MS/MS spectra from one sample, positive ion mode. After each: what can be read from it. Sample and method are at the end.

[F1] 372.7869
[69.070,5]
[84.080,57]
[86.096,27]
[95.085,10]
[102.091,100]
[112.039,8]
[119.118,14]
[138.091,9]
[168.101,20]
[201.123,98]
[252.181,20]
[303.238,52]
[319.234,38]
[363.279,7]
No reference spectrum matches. No formula scored well. Low-mass fragments fit 119.118 C5H15N2O+, 112.039 C5H6NO2+, 95.085 C7H11+, 86.096 C5H12N+, 84.080 C5H10N+. Often a marker: 86.096 (leucine or isoleucine immonium), 84.080 (lysine or pipecolate immonium); isomers are possible. Observed at 648 s.

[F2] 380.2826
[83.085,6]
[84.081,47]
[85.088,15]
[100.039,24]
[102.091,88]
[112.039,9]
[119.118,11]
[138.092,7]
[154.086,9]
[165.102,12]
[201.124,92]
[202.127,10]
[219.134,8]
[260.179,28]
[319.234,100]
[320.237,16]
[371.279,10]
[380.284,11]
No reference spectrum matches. No formula scored well. Low-mass fragments fit 138.092 C8H12NO+, 119.118 C5H15N2O+, 112.039 C5H6NO2+, 100.039 C4H6NO2+, 84.081 C5H10N+, 83.085 C6H11+. Often a marker: 84.081 (lysine or pipecolate immonium); isomers are possible. Observed at 649 s.

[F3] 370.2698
[81.070,10] C6H9+
[84.081,52] C5H10N+
[95.085,12] C7H11+
[102.092,99] C5H12NO+
[109.101,8] C8H13+
[112.040,11] C5H6NO2+
[119.119,10] C5H15N2O+
[121.102,7] C9H13+
[133.102,6] C10H13+
[138.092,7] C8H12NO+
[165.103,15]
[201.124,100]
[203.180,10] C15H23+ (loss of C4H13N3O4)
[221.191,7]
[260.179,9]
[303.239,13]
[319.235,72]
[370.271,16] C19H36N3O4+ (precursor)
Tentative composition C19H36N3O4+. Confidence 0.51. Observed at 649 s.

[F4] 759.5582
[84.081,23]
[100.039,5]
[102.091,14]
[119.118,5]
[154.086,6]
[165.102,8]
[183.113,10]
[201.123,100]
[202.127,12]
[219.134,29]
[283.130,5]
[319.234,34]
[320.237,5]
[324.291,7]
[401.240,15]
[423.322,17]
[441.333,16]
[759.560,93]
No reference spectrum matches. Formula candidates: C38H75N6O9+ 0.32. Low-mass fragments fit 119.118 C5H15N2O+, 84.081 C5H10N+. Often a marker: 84.081 (lysine or pipecolate immonium); isomers are possible. Observed at 650 s.

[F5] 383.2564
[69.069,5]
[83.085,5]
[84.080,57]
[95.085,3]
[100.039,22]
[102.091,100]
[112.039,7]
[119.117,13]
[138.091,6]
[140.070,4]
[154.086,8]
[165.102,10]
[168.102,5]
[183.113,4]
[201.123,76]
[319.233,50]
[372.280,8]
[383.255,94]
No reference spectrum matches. No formula scored well. Low-mass fragments fit 119.117 C5H15N2O+, 112.039 C5H6NO2+, 100.039 C4H6NO2+, 84.080 C5H10N+, 83.085 C6H11+. Often a marker: 84.080 (lysine or pipecolate immonium); isomers are possible. Observed at 652 s.

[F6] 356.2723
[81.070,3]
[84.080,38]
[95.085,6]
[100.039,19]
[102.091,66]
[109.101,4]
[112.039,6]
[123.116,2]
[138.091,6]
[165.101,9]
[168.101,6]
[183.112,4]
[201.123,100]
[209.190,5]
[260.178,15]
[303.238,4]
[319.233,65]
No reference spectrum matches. No formula scored well. Low-mass fragments fit 112.039 C5H6NO2+, 100.039 C4H6NO2+, 95.085 C7H11+, 84.080 C5H10N+. Often a marker: 84.080 (lysine or pipecolate immonium); isomers are possible. Observed at 653 s.

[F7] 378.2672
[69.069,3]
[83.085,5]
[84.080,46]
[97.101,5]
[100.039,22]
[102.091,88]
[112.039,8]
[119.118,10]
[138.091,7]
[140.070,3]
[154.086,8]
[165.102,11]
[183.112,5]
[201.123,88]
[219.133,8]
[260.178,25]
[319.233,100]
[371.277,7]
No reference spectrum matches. No formula scored well. Low-mass fragments fit 119.118 C5H15N2O+, 112.039 C5H6NO2+, 100.039 C4H6NO2+, 84.080 C5H10N+. Often a marker: 84.080 (lysine or pipecolate immonium); isomers are possible. Observed at 654 s.

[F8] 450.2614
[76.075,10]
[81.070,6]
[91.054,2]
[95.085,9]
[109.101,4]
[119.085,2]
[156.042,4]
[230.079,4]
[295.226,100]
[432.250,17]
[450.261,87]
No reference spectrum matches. Formula candidates: C21H41NO7P+ 0.84; C23H36N3O6+ 0.08. If right, neutral C21H40NO7P, [M+H]+. If C21H41NO7P+: peaks explained: 432.250 C21H39NO6P+, 295.226 C18H31O3+, 230.079 C6H17NO6P+, 156.042 C3H11NO4P+, 109.101 C8H13+, 95.085 C7H11+, 81.070 C6H9+, 76.075 C3H10NO+. Mass differences fit H2O to 432.250. Observed at 654 s.

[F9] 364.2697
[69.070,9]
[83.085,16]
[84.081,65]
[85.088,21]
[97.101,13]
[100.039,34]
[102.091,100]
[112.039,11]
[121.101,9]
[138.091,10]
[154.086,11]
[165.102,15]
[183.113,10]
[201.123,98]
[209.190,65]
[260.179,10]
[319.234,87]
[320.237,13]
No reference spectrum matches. No formula scored well. Low-mass fragments fit 121.101 C9H13+, 112.039 C5H6NO2+, 100.039 C4H6NO2+, 97.101 C7H13+, 84.081 C5H10N+, 83.085 C6H11+, 69.070 C5H9+. Often a marker: 84.081 (lysine or pipecolate immonium); isomers are possible. Observed at 657 s.

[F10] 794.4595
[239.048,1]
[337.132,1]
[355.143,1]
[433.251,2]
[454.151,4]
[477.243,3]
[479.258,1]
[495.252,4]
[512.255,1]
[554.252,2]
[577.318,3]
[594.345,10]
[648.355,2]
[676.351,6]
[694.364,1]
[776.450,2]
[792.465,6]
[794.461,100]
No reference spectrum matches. No formula scored well. Mass differences fit H2O to 776.450. Observed at 658 s.

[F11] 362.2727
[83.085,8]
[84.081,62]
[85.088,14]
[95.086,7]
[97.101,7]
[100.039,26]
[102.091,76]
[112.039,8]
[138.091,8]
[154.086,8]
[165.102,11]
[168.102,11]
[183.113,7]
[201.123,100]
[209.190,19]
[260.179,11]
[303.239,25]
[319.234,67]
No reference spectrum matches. No formula scored well. Low-mass fragments fit 112.039 C5H6NO2+, 100.039 C4H6NO2+, 97.101 C7H13+, 95.086 C7H11+, 84.081 C5H10N+, 83.085 C6H11+. Often a marker: 84.081 (lysine or pipecolate immonium); isomers are possible. Observed at 659 s.

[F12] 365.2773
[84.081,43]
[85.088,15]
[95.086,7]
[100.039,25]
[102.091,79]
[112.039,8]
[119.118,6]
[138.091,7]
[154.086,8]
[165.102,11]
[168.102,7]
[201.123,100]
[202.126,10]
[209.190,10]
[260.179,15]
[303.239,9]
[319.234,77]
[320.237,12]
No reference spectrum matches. No formula scored well. Mass differences fit C2H6O to 319.234. Low-mass fragments fit 119.118 C5H15N2O+, 112.039 C5H6NO2+, 100.039 C4H6NO2+, 95.086 C7H11+, 84.081 C5H10N+. Often a marker: 84.081 (lysine or pipecolate immonium); isomers are possible. Observed at 660 s.

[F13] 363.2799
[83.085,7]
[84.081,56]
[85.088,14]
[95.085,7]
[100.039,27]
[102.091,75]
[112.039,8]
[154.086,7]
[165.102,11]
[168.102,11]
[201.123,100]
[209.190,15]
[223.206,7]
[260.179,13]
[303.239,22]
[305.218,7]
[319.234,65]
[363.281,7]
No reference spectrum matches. No formula scored well. Low-mass fragments fit 112.039 C5H6NO2+, 100.039 C4H6NO2+, 95.085 C7H11+, 84.081 C5H10N+, 83.085 C6H11+. Often a marker: 84.081 (lysine or pipecolate immonium); isomers are possible. Observed at 660 s.

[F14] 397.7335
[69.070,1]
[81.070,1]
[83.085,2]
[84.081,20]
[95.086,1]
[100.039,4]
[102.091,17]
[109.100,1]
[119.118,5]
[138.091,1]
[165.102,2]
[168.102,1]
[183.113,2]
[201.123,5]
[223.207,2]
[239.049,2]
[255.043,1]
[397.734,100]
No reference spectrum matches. No formula scored well. Low-mass fragments fit 119.118 C5H15N2O+, 100.039 C4H6NO2+, 95.086 C7H11+, 84.081 C5H10N+, 83.085 C6H11+, 81.070 C6H9+, 69.070 C5H9+. Often a marker: 84.081 (lysine or pipecolate immonium); isomers are possible. Observed at 660 s.

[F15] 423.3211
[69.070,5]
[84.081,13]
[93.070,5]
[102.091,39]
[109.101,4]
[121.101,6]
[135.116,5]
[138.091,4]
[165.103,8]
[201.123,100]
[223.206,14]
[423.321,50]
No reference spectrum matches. Formula candidates: C24H43N2O4+ 0.84. If right, neutral C24H42N2O4, [M+H]+. If C24H43N2O4+: peaks explained: 223.206 C15H27O+, 135.116 C10H15+, 121.101 C9H13+, 102.091 C5H12NO+, 93.070 C7H9+, 84.081 C5H10N+, 69.070 C5H9+. Observed at 662 s.

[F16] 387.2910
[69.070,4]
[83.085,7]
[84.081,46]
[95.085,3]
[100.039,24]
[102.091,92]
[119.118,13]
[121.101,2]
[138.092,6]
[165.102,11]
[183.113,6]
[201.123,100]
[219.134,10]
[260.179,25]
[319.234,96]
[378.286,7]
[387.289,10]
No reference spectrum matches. No formula scored well. Low-mass fragments fit 138.092 C8H12NO+, 119.118 C5H15N2O+, 100.039 C4H6NO2+, 84.081 C5H10N+, 83.085 C6H11+. Often a marker: 84.081 (lysine or pipecolate immonium); isomers are possible. Observed at 663 s.

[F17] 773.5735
[84.080,23] C5H10N+
[100.039,4]
[102.091,12] C5H12NO+
[119.118,4]
[138.091,3]
[154.086,6] C8H12NO2+
[165.102,7]
[183.113,9] C9H15N2O2+
[201.123,100]
[219.134,22]
[283.129,5]
[319.234,25] C14H31N4O4+
[401.240,10] C18H33N4O6+
[437.338,8] C25H45N2O4+
[455.349,8] C25H47N2O5+
[484.312,4]
[771.558,8]
[773.574,70] C39H77N6O9+ (precursor)
Likely formula C39H76N6O9 ([M+H]+, ion C39H77N6O9+). Likely class: Fatty Acyls. Confidence 0.89. Observed at 664 s.
Candidates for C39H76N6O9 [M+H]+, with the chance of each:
- NCCCCCN(O)C(=O)CCC(=O)NCCCCCN(O)C(=O)CCC(=O)NCCCCCN(O)C(=O)CCCCCCCCCCCCCCCO (in silico): 16%
- none of these: 84%

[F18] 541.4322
[84.081,19] C5H10N+
[93.068,2]
[102.091,43] C5H12NO+
[112.040,3] C5H6NO2+
[121.100,4] C9H13+
[135.117,3] C10H15+
[165.102,10]
[201.124,58]
[324.290,14] C20H38NO2+
[539.417,5]
[541.432,100] C29H57N4O5+ (precursor)
Tentative composition C29H57N4O5+. Confidence 0.69. Observed at 665 s.

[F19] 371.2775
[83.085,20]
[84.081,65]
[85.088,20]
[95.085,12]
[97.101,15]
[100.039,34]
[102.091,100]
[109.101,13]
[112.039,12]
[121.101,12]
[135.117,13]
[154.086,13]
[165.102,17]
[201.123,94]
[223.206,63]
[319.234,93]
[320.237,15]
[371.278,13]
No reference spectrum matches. No formula scored well. Low-mass fragments fit 135.117 C10H15+, 121.101 C9H13+, 112.039 C5H6NO2+, 109.101 C8H13+, 100.039 C4H6NO2+, 97.101 C7H13+, 95.085 C7H11+, 84.081 C5H10N+, 83.085 C6H11+. Often a marker: 84.081 (lysine or pipecolate immonium); isomers are possible. Observed at 665 s.

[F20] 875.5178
[155.011,2]
[216.063,4]
[266.248,5] C17H32NO+
[297.242,85] C18H33O3+
[377.209,3]
[420.251,4]
[438.261,100]
[873.591,4]
[875.516,10] C40H81N2O14P2+ (precursor)
Tentative composition C40H81N2O14P2+. Likely class: Glycerophospholipids. Confidence 0.85. Observed at 677 s.

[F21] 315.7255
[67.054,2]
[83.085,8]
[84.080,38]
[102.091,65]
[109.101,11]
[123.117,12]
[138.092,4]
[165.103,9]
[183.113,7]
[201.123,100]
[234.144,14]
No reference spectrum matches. No formula scored well. Low-mass fragments fit 109.101 C8H13+, 84.080 C5H10N+, 83.085 C6H11+. Often a marker: 84.080 (lysine or pipecolate immonium); isomers are possible. Observed at 692 s.

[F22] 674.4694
[84.080,34] C5H10N+
[100.039,10] C4H6NO2+
[102.091,27] C5H12NO+
[119.118,6] C5H15N2O+
[154.086,9] C8H12NO2+
[165.102,10]
[183.113,6] C9H15N2O2+
[201.123,100]
[202.126,9]
[219.134,49] C9H19N2O4+
[234.144,22] C9H20N3O4+
[283.129,5] C13H19N2O5+
[316.150,6] C13H22N3O6+
[324.290,9] C20H38NO2+
[423.321,5] C24H43N2O4+
[441.332,63] C24H45N2O5+
[641.448,12]
[674.469,60] C33H64N5O9+ (precursor)
Likely formula C33H63N5O9 ([M+H]+, ion C33H64N5O9+). Likely class: Fatty Acyls. Confidence 0.86. Observed at 699 s.

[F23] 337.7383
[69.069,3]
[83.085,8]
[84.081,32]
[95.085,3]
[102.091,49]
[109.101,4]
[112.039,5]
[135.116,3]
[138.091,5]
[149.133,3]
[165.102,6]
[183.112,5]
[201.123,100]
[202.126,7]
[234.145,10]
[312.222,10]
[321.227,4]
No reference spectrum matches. No formula scored well. Low-mass fragments fit 84.081 C5H10N+, 83.085 C6H11+. Often a marker: 84.081 (lysine or pipecolate immonium); isomers are possible. Observed at 700 s.

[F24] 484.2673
[81.070,4] C6H9+
[88.039,30] C3H6NO2+
[98.984,23] H4O4P+
[155.010,13] C3H8O5P+
[299.258,100] C18H35O3+ (loss of C3H8NO6P)
[379.225,23] C18H36O6P+ (loss of C3H7NO3)
[466.257,9] C21H41NO8P+ (loss of H2O)
Tentatively the lipid LPS 15:0 (C21H42NO9P, [M+H]+). Confidence 0.52. Observed at 710 s.

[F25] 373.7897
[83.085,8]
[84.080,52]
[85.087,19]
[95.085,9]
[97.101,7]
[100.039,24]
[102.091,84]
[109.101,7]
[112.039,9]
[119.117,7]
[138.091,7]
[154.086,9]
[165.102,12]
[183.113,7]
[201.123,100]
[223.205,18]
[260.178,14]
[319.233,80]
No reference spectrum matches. No formula scored well. Low-mass fragments fit 119.117 C5H15N2O+, 112.039 C5H6NO2+, 109.101 C8H13+, 100.039 C4H6NO2+, 97.101 C7H13+, 95.085 C7H11+, 84.080 C5H10N+, 83.085 C6H11+. Often a marker: 84.080 (lysine or pipecolate immonium); isomers are possible. Observed at 710 s.

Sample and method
Organism: Tenacibaculum
Acquired on: impact II
Preparation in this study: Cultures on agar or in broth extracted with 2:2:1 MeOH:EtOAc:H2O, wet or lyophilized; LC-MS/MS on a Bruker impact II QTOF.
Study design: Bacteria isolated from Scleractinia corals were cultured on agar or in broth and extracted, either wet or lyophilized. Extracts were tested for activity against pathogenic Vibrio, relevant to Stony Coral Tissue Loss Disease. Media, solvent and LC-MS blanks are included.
Sample metadata: strain: Cn-5-1; medium: agar; extract: Wet
Project: Bacterial Isolates from Scleractinia Coral
